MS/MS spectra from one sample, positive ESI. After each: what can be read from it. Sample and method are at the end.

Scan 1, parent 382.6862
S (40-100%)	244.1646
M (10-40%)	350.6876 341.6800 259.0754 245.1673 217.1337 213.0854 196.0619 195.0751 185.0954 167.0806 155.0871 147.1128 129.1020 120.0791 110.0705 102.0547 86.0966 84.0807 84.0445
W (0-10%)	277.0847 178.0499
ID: Small ions: 102.0547 C4H8NO2+, 86.0966 C5H12N+, 84.0807 C5H10N+, 84.0445 C4H6NO+. It comes off at 132 s.

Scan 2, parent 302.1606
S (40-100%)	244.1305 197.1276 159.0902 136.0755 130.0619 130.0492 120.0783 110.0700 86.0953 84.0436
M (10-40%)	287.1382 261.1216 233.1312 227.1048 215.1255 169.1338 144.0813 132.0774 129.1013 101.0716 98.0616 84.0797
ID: Small ions: 169.1338 C9H17N2O+, 130.0492 C5H8NO3+, 101.0716 C4H9N2O+, 86.0953 C5H12N+, 84.0797 C5H10N+, 84.0436 C4H6NO+. Formula candidates: C15H20N5O2+, score 0.23. It comes off at 133 s.

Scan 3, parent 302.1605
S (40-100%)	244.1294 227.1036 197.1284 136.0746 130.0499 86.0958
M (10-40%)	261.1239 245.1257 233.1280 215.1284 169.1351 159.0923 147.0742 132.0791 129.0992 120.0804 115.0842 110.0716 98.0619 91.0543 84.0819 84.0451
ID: Small ions: 130.0499 C5H8NO3+, 120.0804 C8H10N+, 91.0543 C7H7+, 86.0958 C5H12N+, 84.0451 C4H6NO+. It comes off at 134 s.

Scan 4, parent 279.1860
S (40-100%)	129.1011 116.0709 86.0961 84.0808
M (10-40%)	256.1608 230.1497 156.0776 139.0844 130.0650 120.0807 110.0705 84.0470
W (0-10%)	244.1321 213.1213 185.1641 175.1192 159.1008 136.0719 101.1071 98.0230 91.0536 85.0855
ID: Ion formula probably C19H23N2+. This scan alone may not settle the call. Some main peaks are unassigned, so the spectrum may be mixed. It comes off at 132 s.

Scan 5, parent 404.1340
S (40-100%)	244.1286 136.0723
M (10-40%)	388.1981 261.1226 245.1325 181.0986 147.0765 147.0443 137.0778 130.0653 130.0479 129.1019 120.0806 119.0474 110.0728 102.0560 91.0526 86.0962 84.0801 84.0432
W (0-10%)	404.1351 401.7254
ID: Likely formula C14H22N5O7P ([M+H]+, ion C14H23N5O7P+). Likely class: Purine nucleotides. This scan alone may not settle the call. Confidence 0.89. It comes off at 134 s.
Fragment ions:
- 84.0432 = C4H6NO+
- 84.0801 = C5H10N+
- 86.0962 = C5H12N+
- 120.0806 = C8H10N+
- 129.1019 = C6H13N2O+
- 130.0653 = C9H8N+
- 147.0443 = C9H7O2+
- 147.0765 = C5H11N2O3+
- 181.0986 = C7H18O3P+
- 404.1351 = precursor

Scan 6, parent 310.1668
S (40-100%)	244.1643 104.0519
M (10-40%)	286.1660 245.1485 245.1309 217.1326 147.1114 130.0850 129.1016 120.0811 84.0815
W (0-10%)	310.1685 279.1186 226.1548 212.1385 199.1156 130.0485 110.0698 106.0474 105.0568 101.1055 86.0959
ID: Small ions: 120.0811 C8H10N+, 86.0959 C5H12N+, 84.0815 C5H10N+. It comes off at 142 s.

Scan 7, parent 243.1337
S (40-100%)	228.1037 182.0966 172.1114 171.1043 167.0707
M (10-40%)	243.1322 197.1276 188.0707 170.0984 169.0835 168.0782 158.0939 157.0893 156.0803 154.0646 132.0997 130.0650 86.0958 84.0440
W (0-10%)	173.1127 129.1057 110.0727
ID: Composition C11H19N2O4+; not identified further. This scan alone may not settle the call. Some main peaks are unassigned, so the spectrum may be mixed. It comes off at 137 s.

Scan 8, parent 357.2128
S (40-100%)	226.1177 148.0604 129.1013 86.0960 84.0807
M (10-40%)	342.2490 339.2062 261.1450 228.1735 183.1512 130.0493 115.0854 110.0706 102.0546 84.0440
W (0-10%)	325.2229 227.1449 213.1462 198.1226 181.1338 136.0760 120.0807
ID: Likely formula C16H28N4O5 ([M+H]+, ion C16H29N4O5+). Confidence 0.86. It comes off at 136 s.
Fragment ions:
- 84.0440 = C4H6NO+
- 84.0807 = C5H10N+
- 86.0960 = C5H12N+
- 102.0546 = C4H8NO2+
- 110.0706 = C5H8N3+
- 115.0854 = C5H11N2O+
- 120.0807 = C8H10N+
- 129.1013 = C6H13N2O+
- 130.0493 = C5H8NO3+
- 136.0760 = C8H10NO+
- 148.0604 = C5H10NO4+
- 181.1338 = C10H17N2O+
- 198.1226 = C9H16N3O2+
- 226.1177 = C10H16N3O3+
- 261.1450 = C11H21N2O5+ loss of C5H8N2

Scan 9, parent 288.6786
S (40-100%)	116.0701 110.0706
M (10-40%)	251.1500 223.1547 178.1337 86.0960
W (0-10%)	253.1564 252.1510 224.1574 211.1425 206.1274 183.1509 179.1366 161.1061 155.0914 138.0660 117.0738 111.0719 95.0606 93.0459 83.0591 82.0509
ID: Small ions: 86.0960 C5H12N+. It comes off at 147 s.

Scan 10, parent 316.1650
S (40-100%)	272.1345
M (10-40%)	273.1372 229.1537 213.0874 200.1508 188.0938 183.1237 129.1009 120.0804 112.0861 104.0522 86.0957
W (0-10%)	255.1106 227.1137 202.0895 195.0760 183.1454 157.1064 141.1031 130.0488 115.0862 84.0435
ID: Small ions: 120.0804 C8H10N+, 115.0862 C5H11N2O+, 86.0957 C5H12N+. It comes off at 139 s.

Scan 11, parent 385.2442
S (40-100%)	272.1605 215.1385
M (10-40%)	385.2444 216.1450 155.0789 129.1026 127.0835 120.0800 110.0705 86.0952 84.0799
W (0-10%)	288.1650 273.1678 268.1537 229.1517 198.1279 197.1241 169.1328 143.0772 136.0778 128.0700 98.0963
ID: Likely formula C18H32N4O5 ([M+H]+, ion C18H33N4O5+). Confidence 0.77. It comes off at 141 s.
Chance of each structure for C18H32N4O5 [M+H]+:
- 8% CC(C)CC(N)C(=O)NCC(=O)N1CCCC1C(=O)NC(C(=O)O)C(C)C (in silico)
- 8% CCC(C)C(N)C(=O)NCC(=O)N1CCCC1C(=O)NC(C(=O)O)C(C)C (in silico)
- 84% something else
Fragment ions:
- 84.0799 = C5H10N+
- 86.0952 = C5H12N+
- 98.0963 = C6H12N+
- 110.0705 = C5H8N3+
- 120.0800 = C8H10N+
- 128.0700 = C6H10NO2+
- 129.1026 = C6H13N2O+
- 169.1328 = C9H17N2O+
- 197.1241 = C5H17N4O4+
- 198.1279 = C14H16N+
- 215.1385 = C10H19N2O3+
- 268.1537 = C14H22NO4+
- 272.1605 = C12H22N3O4+
- 273.1678 = C14H25O5+
- 385.2444 = precursor

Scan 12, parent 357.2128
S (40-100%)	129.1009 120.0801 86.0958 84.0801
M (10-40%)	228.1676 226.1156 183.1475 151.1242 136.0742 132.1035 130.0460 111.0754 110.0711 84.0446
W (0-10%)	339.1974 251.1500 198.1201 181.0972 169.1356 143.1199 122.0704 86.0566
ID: Ion formula probably C16H29N4O5+. Confidence 0.77. It comes off at 137 s.
Chance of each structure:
- 10% Lys-Asp-Ile, CCC(C)C(NC(=O)C(CC(=O)O)NC(=O)C(N)CCCCN)C(=O)O as [M+H-H2O]+
- 3% C=C(NC(=O)C(CC(C)C)NC(N)=O)C(=O)NC(CC(C)C)C(=O)O as [M+H]+ (in silico)
- 87% something else
Fragment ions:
- 84.0446 = C4H6NO+
- 84.0801 = C5H10N+
- 86.0958 = C5H12N+
- 110.0711 = C5H8N3+
- 120.0801 = C8H10N+
- 122.0704 = C6H8N3+
- 129.1009 = C6H13N2O+
- 181.0972 = C9H13N2O2+
- 183.1475 = C10H19N2O+
- 251.1500 = C12H19N4O2+

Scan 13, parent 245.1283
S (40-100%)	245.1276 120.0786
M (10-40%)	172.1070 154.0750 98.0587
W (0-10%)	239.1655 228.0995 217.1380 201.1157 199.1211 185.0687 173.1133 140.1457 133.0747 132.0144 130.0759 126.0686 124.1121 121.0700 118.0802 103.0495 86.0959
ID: Likely formula C14H16N2O2 ([M+H]+, ion C14H17N2O2+). It comes off at 152 s.

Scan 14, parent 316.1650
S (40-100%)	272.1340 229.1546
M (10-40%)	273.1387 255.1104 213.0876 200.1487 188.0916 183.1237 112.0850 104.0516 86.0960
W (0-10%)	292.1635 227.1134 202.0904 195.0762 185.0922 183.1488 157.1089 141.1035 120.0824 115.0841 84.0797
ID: Ion formula probably C17H22N3O3+. Another ion of the same compound would help confirm this. It comes off at 138 s.

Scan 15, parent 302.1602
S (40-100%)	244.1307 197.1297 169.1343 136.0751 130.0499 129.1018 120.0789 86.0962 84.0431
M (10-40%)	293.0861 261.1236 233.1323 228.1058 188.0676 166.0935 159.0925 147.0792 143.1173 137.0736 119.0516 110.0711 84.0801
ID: Small ions: 169.1343 C9H17N2O+, 130.0499 C5H8NO3+, 86.0962 C5H12N+, 84.0801 C5H10N+. It comes off at 135 s.

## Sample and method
Source given for the study: Homo sapiens
Instrument: maXis
Preparation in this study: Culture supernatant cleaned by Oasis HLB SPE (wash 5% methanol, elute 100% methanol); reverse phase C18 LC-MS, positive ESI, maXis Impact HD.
Extract: SPE, 100% methanol elution
Method: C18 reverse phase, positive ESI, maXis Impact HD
Material: culture supernatant
Setting: anaerobic
Strain: Propionibacterium acnes HL030PA1
Medium: reinforced clostridial medium
Study: HMP cultures full set
